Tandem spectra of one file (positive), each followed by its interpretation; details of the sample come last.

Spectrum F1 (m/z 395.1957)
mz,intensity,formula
395.197,53,precursor
393.186,18,
290.161,24,
289.155,100,
288.128,8,
265.025,8,
263.126,9,C15H19O4+
261.183,10,
229.133,53,C14H17N2O+
227.179,9,C17H23+
224.074,11,
214.107,13,C10H16NO4+
213.089,19,C14H13O2+
205.013,8,
187.100,10,
186.114,8,
170.074,8,
168.069,9,
167.073,7,
163.072,8,C5H11N2O4+
108.053,9,
107.047,56,C7H7O+
Interpretation: Best ion formula, uncertain: C23H27N2O4+. Confidence 0.56. It comes off at 3.3 min.
Chance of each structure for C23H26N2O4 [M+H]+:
COc1ccc(C2=NN(Cc3ccc(O)cc3)C(=O)C3CCCCC23)cc1OC (0.10)
COc1ccc(C2=NN(Cc3ccccc3O)C(=O)C3CCCCC23)cc1OC (0.06)
other (0.84)

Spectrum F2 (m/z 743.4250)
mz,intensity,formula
621.299,32,
417.303,100,
399.285,84,C26H39O3+
382.281,31,
293.123,26,C12H21O8+
289.247,29,
272.260,26,
271.264,40,C17H35O2+
271.235,59,
239.089,34,C12H15O5+
231.205,20,
201.164,29,C15H21+
189.163,32,C14H21+
173.131,22,C13H17+
171.118,36,
161.130,25,
149.134,50,
147.065,72,C6H11O4+
129.054,55,C6H9O3+
121.099,26,C9H13+
93.070,25,C7H9+
85.028,78,C4H5O2+
Interpretation: Likely formula C38H62O14 ([M+H]+, ion C38H63O14+). Likely class: Prenol lipids. A better scan would help confirm this. Confidence 0.71. It comes off at 3.4 min.

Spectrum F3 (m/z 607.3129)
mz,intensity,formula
464.209,4,
407.148,5,C24H23O6+
359.160,6,
353.138,4,C21H21O5+
313.321,5,
305.153,5,C21H21O2+
303.130,5,
302.159,18,
301.155,100,
293.135,5,
288.143,4,
287.138,6,C16H19N2O3+
282.139,4,
274.165,7,C13H24NO5+
273.155,8,C11H21N4O4+
213.134,4,
213.101,5,C13H13N2O+
208.093,4,
185.102,4,
180.096,10,C5H14N3O4+
148.076,4,
124.076,15,C7H10NO+
Interpretation: Best ion formula, uncertain: C33H43N4O7+. A better scan would help confirm this. Confidence 0.87. It comes off at 3.2 min.

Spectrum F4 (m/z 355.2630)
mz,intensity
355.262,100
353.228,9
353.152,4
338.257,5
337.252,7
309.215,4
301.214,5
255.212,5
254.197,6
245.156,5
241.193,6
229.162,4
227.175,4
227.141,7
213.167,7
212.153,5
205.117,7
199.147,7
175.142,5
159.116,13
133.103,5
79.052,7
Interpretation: Best ion formula, uncertain: C24H35O2+. It comes off at 3.5 min.

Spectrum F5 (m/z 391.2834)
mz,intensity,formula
391.286,70,precursor
374.278,7,
373.277,17,
356.267,24,
355.264,100,C24H35O2+ (loss of 2 H2O)
338.261,8,
337.255,17,
319.252,4,
247.169,7,C16H23O2+
241.188,4,
227.178,4,
215.183,3,
191.151,4,
181.123,4,C11H17O2+
173.135,3,
165.123,4,
161.126,4,
159.116,4,C12H15+
157.101,4,C12H13+
131.085,5,C10H11+
121.098,4,
101.059,5,C5H9O2+
Interpretation: Likely cholic acid, CC(CCC(=O)O)C1CCC2C3C(O)CC4CC(O)CCC4(C)C3CC(O)C12C or a close isomer (C24H40O5, [M+H-H2O]+). Likely class: Steroids and steroid derivatives. Confidence 0.73. It comes off at 3.8 min.
Chance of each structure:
cholic acid, CC(CCC(=O)O)C1CCC2C3C(O)CC4CC(O)CCC4(C)C3CC(O)C12C as [M+H-H2O]+ (0.35)
CC(CCC(=O)O)C1CCC2C3CCC4CC(O)CCC4(C)C34OC4CC12C as [M+H]+ (0.04)
3beta-Hydroxy-11-oxo-5beta-cholan-24-oic Acid, CC(CCC(=O)O)C1CCC2C3CCC4CC(O)CCC4(C)C3C(=O)CC12C as [M+H]+ (0.04)
CC(CCC(=O)O)C1CCC2C3C(O)CC4CC(O)CCC4(C)C3C(O)CC12C as [M+H-H2O]+ (0.04)
3alpha,12alpha,15alpha-Trihydroxy-5beta-cholan-24-oic Acid, CC(CCC(=O)O)C1CC(O)C2C3CCC4CC(O)CCC4(C)C3CC(O)C12C as [M+H-H2O]+ (0.04)
other (0.49)

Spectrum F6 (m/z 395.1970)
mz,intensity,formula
395.197,44,precursor
393.182,9,
334.161,3,
291.165,3,
290.158,16,
289.153,100,C16H21N2O3+
229.132,8,C14H17N2O+
107.046,6,C2H7N2O3+
Interpretation: Best ion formula, uncertain: C23H27N2O4+. Confidence 0.55. It comes off at 3.3 min.

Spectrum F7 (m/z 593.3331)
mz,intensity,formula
591.403,3,
591.316,6,
469.237,5,
468.250,7,
345.177,5,
344.168,7,
343.166,15,
304.176,9,
303.167,65,
271.210,4,C13H27N4O2+
211.124,4,
206.080,3,
181.106,4,
180.102,100,C10H14NO2+
165.025,5,
164.070,8,C9H10NO2+
162.096,4,
138.091,4,
136.072,5,C3H10N3O3+
125.077,4,
124.075,15,C7H10NO+
121.084,5,C5H13O3+
Interpretation: Tentatively Urobilinogen, CCC1=C(C)C(Cc2[nH]c(Cc3[nH]c(CC4NC(=O)C(C)=C4CC)c(C)c3CCC(=O)O)c(CCC(=O)O)c2C)NC1=O (C33H44N4O6, [M+H]+). Likely class: Tetrapyrroles and derivatives. Confidence 0.68. It comes off at 3.6 min.
Chance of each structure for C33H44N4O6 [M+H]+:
Urobilinogen, CCC1=C(C)C(Cc2[nH]c(Cc3[nH]c(CC4NC(=O)C(C)=C4CC)c(C)c3CCC(=O)O)c(CCC(=O)O)c2C)NC1=O (0.68)
CCC1=C(C)C(Cc2[nH]c(Cc3[nH]c(CC4NC(=O)C(CC)=C4C)c(C)c3CCC(=O)O)c(CCC(=O)O)c2C)NC1=O (0.06)
other (0.26)

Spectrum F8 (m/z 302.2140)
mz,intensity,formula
285.186,57,C16H29O2S+ (loss of NH3)
225.184,43,C14H25O2+ (loss of C2H7NS)
208.177,12,
207.177,100,
190.170,16,
189.164,59,C14H21+
166.165,30,
165.163,87,C12H21+
163.146,23,C12H19+
147.117,11,C11H15+
144.065,9,
133.097,9,
125.097,15,C8H13O+
123.113,21,
117.070,13,C9H9+
109.100,39,C8H13+
97.100,23,C7H13+
95.085,56,C7H11+
93.068,17,C7H9+
85.064,20,C5H9O+
83.084,36,C6H11+
81.069,10,C6H9+
Interpretation: Ion formula C16H32NO2S+; adduct and structure open. Confidence 0.97. It comes off at 3.7 min.

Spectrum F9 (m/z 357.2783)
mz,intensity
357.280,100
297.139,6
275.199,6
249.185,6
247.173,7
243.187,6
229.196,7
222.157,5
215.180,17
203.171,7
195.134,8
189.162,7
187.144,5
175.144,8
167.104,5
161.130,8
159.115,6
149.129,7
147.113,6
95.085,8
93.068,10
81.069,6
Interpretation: Ion formula C24H37O2+; adduct and structure open. It comes off at 3.6 min.

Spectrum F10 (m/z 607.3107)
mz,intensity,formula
607.307,11,precursor
589.288,18,
482.219,14,
481.219,16,
480.214,43,
452.216,17,
358.145,10,
357.145,18,
319.171,10,
305.146,13,
303.172,21,
301.152,59,
299.134,38,
292.183,13,C12H26N3O5+
291.167,67,
273.157,16,
231.153,10,
227.117,10,C14H15N2O+
180.100,46,
166.085,100,C9H12NO2+
164.071,15,C9H10NO2+
148.073,69,
Interpretation: Likely formula C33H42N4O7 ([M+H]+, ion C33H43N4O7+). A better scan would help confirm this. Confidence 0.76. It comes off at 3.2 min.

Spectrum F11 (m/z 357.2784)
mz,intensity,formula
357.278,100,precursor
355.260,4,
339.263,7,C24H35O+ (loss of H2O)
276.202,3,
275.202,4,C18H27O2+ (loss of C6H10)
261.181,7,C17H25O2+ (loss of C7H12)
257.223,4,C19H29+
249.188,5,
247.169,12,C16H23O2+
235.164,6,
221.155,5,
215.178,8,C16H23+
207.140,4,
201.165,10,C15H21+
195.139,4,C12H19O2+
189.163,3,C14H21+
175.147,4,C13H19+
167.101,4,
161.130,4,C12H17+
109.102,4,C8H13+
105.070,7,C8H9+
95.084,4,C7H11+
Interpretation: Best ion formula, uncertain: C24H37O2+. Confidence 0.86. It comes off at 3.6 min.

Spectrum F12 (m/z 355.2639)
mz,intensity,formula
355.263,100,precursor
353.230,11,
337.252,10,C24H33O+ (loss of H2O)
313.232,4,
275.204,8,
245.152,4,C16H21O2+
235.168,5,C15H23O2+
209.157,4,
195.137,6,C12H19O2+
181.126,4,
174.138,6,
173.132,5,C13H17+
171.115,4,C13H15+
161.129,7,
159.116,11,C12H15+
157.100,4,C12H13+
147.114,5,
145.098,10,
133.101,8,C10H13+
128.063,4,
105.070,4,C8H9+
81.070,8,C6H9+
Interpretation: Best ion formula, uncertain: C24H35O2+. Confidence 0.53. It comes off at 3.2 min.

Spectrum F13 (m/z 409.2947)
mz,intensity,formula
391.281,9,C24H39O4+ (loss of H2O)
374.281,11,
373.274,50,C24H37O3+ (loss of 2 H2O)
372.261,7,
371.254,12,
356.258,15,
355.263,100,C24H35O2+ (loss of 3 H2O)
353.245,22,
349.165,5,
337.253,16,C24H33O+ (loss of H8O4)
319.217,5,
245.141,4,
213.155,6,
207.141,8,
195.134,5,
185.132,8,C14H17+
173.127,5,
161.131,6,C12H17+
133.100,8,C10H13+
131.084,4,C10H11+
121.098,7,
109.100,9,C8H13+
Interpretation: Likely Muricholic acid, CC(CCC(=O)O)C1CCC2C3C(O)C(O)C4CC(O)CCC4(C)C3CCC12C or a close isomer (C24H40O5, [M+H]+). Confidence 0.77. It comes off at 3.4 min.
Chance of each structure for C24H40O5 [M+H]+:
Muricholic acid, CC(CCC(=O)O)C1CCC2C3C(O)C(O)C4CC(O)CCC4(C)C3CCC12C (0.17)
3alpha,11beta,12beta-Trihydroxy-5beta-cholan-24-oic Acid, CC(CCC(=O)O)C1CCC2C3CCC4CC(O)CCC4(C)C3C(O)C(O)C12C (0.04)
3beta,5alpha,6beta-Trihydroxycholan-24-oic Acid, CC(CCC(=O)O)C1CCC2C3CC(O)C4(O)CC(O)CCC4(C)C3CCC12C (0.03)
other (0.76)

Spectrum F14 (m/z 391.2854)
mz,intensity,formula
389.219,4,
374.279,8,
373.274,34,C24H37O3+ (loss of H2O)
357.271,4,
356.267,25,
355.263,100,C24H35O2+ (loss of 2 H2O)
341.213,6,
338.260,6,
337.253,45,C24H33O+ (loss of 3 H2O)
319.241,7,C24H31+ (loss of H8O4)
247.173,5,
241.157,3,
227.180,5,C17H23+
227.143,5,
213.162,3,
199.146,7,C15H19+
191.143,3,
175.144,3,
161.131,4,C12H17+
159.112,4,
145.100,3,
95.085,5,C7H11+
Interpretation: Likely cholic acid, CC(CCC(=O)O)C1CCC2C3C(O)CC4CC(O)CCC4(C)C3CC(O)C12C or a close isomer (C24H40O5, [M+H-H2O]+). Confidence 0.73. It comes off at 3.8 min.
Chance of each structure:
Apocholic acid, CC(CCC(=O)O)C1CCC2=C3CCC4CC(O)CCC4(C)C3CC(O)C21C as [M+H]+ (0.30)
cholic acid, CC(CCC(=O)O)C1CCC2C3C(O)CC4CC(O)CCC4(C)C3CC(O)C12C as [M+H-H2O]+ (0.17)
3a,7k-chenodeoxy-cholic-acid, CC(CCC(=O)O)C1CCC2C3C(=O)CC4CC(O)CCC4(C)C3CCC12C as [M+H]+ (0.08)
3beta-Hydroxy-11-oxo-5beta-cholan-24-oic Acid, CC(CCC(=O)O)C1CCC2C3CCC4CC(O)CCC4(C)C3C(=O)CC12C as [M+H]+ (0.06)
other (0.39)

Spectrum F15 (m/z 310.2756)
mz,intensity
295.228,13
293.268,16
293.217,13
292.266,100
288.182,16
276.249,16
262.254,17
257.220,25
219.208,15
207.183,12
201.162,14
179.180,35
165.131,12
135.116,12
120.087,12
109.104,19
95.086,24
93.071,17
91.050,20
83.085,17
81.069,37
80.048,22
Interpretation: Best ion formula, uncertain: C19H36NO2+. It comes off at 4.1 min.

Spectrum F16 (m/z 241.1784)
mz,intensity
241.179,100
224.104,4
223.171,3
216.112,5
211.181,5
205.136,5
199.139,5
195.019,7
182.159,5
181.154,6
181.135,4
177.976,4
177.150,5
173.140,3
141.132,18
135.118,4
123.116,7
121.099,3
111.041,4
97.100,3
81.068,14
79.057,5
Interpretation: Ion formula C14H25O3+; adduct and structure open. A better scan would help confirm this. It comes off at 3.7 min.

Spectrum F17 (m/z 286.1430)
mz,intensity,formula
286.144,100,precursor
268.148,3,
257.148,3,
243.881,3,
239.029,3,
235.184,3,
231.018,3,
202.056,8,
201.054,50,C12H9O3+ (loss of C5H11N)
201.011,3,
189.171,3,
173.048,2,
171.043,2,C11H7O2+
154.050,3,C7H8NO3+
151.095,2,
143.048,5,C10H7O+
136.048,7,
135.042,9,C8H7O2+
119.035,2,
115.051,22,
97.048,3,
84.075,2,
Interpretation: Ion formula C17H20NO3+; adduct and structure open. A better scan would help confirm this. Confidence 0.98. It comes off at 3.8 min.

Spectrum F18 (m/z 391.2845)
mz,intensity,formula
389.204,4,
375.281,4,
374.278,12,
373.274,36,C24H37O3+ (loss of H2O)
356.269,22,
355.264,100,C24H35O2+ (loss of 2 H2O)
341.209,7,
338.256,9,
337.256,37,
319.244,6,C24H31+ (loss of H8O4)
227.182,9,
227.150,5,
213.166,6,
207.137,5,C13H19O2+
199.148,5,C15H19+
173.133,5,C13H17+
159.115,5,C12H15+
145.097,6,
143.085,6,C11H11+
131.086,4,C10H11+
119.086,4,C9H11+
95.085,5,C7H11+
Interpretation: Likely cholic acid, CC(CCC(=O)O)C1CCC2C3C(O)CC4CC(O)CCC4(C)C3CC(O)C12C or a close isomer (C24H40O5, [M+H-H2O]+). Confidence 0.72. It comes off at 3.9 min.
Chance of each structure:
Apocholic acid, CC(CCC(=O)O)C1CCC2=C3CCC4CC(O)CCC4(C)C3CC(O)C21C as [M+H]+ (0.30)
cholic acid, CC(CCC(=O)O)C1CCC2C3C(O)CC4CC(O)CCC4(C)C3CC(O)C12C as [M+H-H2O]+ (0.17)
3a,7k-chenodeoxy-cholic-acid, CC(CCC(=O)O)C1CCC2C3C(=O)CC4CC(O)CCC4(C)C3CCC12C as [M+H]+ (0.08)
3beta-Hydroxy-11-oxo-5beta-cholan-24-oic Acid, CC(CCC(=O)O)C1CCC2C3CCC4CC(O)CCC4(C)C3C(=O)CC12C as [M+H]+ (0.06)
other (0.39)

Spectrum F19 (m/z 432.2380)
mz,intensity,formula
415.216,14,
413.211,7,
372.906,6,
367.152,8,
342.123,6,
329.212,8,C21H29O3+
317.231,6,
281.132,25,
257.103,8,
233.075,7,
179.100,6,
157.042,6,
154.091,10,
146.059,6,C9H8NO+
135.079,39,C9H11O+
120.085,6,
119.084,100,C9H11+
111.043,10,C6H7O2+
108.090,6,
107.084,14,C8H11+
106.973,7,
91.052,7,C7H7+
Interpretation: Best ion formula, uncertain: C24H34NO6+. A better scan would help confirm this. Confidence 0.83. It comes off at 4.0 min.

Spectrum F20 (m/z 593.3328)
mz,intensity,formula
593.332,6,precursor
591.319,4,
468.245,12,
358.280,4,
357.275,11,
345.169,7,
344.166,11,
343.165,29,
304.178,13,C20H22N3+
303.169,100,C17H23N2O3+
254.105,4,
197.108,4,C13H13N2+
193.104,5,
181.105,6,
180.100,78,C10H14NO2+
164.066,7,C4H10N3O4+
138.089,5,
136.072,11,C3H10N3O3+
126.054,4,
124.073,13,
122.060,9,C7H8NO+
119.087,4,
Interpretation: Tentatively Urobilinogen, CCC1=C(C)C(Cc2[nH]c(Cc3[nH]c(CC4NC(=O)C(C)=C4CC)c(C)c3CCC(=O)O)c(CCC(=O)O)c2C)NC1=O (C33H44N4O6, [M+H]+). Confidence 0.66. It comes off at 3.6 min.
Chance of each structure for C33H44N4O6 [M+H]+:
Urobilinogen, CCC1=C(C)C(Cc2[nH]c(Cc3[nH]c(CC4NC(=O)C(C)=C4CC)c(C)c3CCC(=O)O)c(CCC(=O)O)c2C)NC1=O (0.66)
CCC1=C(C)C(Cc2[nH]c(Cc3[nH]c(CC4NC(=O)C(CC)=C4C)c(C)c3CCC(=O)O)c(CCC(=O)O)c2C)NC1=O (0.06)
other (0.28)

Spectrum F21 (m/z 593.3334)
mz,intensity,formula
591.393,15,
591.310,26,
590.267,12,
468.250,34,
431.218,13,
407.171,12,C22H23N4O4+
358.288,13,
357.276,13,
344.170,23,
343.165,34,
323.167,10,C15H23N4O4+
303.170,100,
271.205,10,C19H27O+
209.104,12,
192.103,10,
180.177,15,
180.103,82,C10H14NO2+
174.134,10,
164.077,11,
162.094,15,
95.044,10,
93.044,9,C5H5N2+
Interpretation: Likely formula C33H44N4O6 ([M+H]+, ion C33H45N4O6+). Confidence 0.88. It comes off at 3.6 min.
Chance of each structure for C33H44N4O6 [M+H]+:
Urobilinogen, CCC1=C(C)C(Cc2[nH]c(Cc3[nH]c(CC4NC(=O)C(C)=C4CC)c(C)c3CCC(=O)O)c(CCC(=O)O)c2C)NC1=O (0.46)
CCC1=C(C)C(Cc2[nH]c(Cc3[nH]c(CC4NC(=O)C(CC)=C4C)c(C)c3CCC(=O)O)c(CCC(=O)O)c2C)NC1=O (0.05)
CCC1=C(C)C(Cc2[nH]c(Cc3[nH]c(C=C4NC(=O)C(C)C4CC)c(C)c3CCC(=O)O)c(CCC(=O)O)c2C)NC1=O (0.03)
other (0.46)

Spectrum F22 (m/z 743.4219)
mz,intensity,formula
451.300,18,C26H43O6+
418.306,18,
417.302,61,C26H41O4+
400.292,20,
399.294,36,
381.276,18,C26H37O2+
309.118,28,C12H21O9+
293.125,27,
272.245,28,
271.241,70,C20H31+
257.106,18,
239.089,24,C12H15O5+
215.177,22,C16H23+
213.162,21,C16H21+
163.059,18,C6H11O5+
161.134,20,
149.133,24,C11H17+
147.066,100,C6H11O4+
129.053,69,C6H9O3+
121.099,36,C9H13+
93.069,26,C7H9+
85.028,67,C4H5O2+
Interpretation: Likely formula C38H62O14 ([M+H]+, ion C38H63O14+). Confidence 0.74. It comes off at 3.4 min.

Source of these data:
Organism: Homo sapiens
Acquired on: maXis
Study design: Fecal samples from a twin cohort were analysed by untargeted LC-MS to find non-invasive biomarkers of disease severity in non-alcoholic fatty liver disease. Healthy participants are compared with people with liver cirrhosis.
Material: feces
Extract: methanol-water (1:1)
Method: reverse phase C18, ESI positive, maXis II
Clinical group: liver cirrhosis
Project: twin study
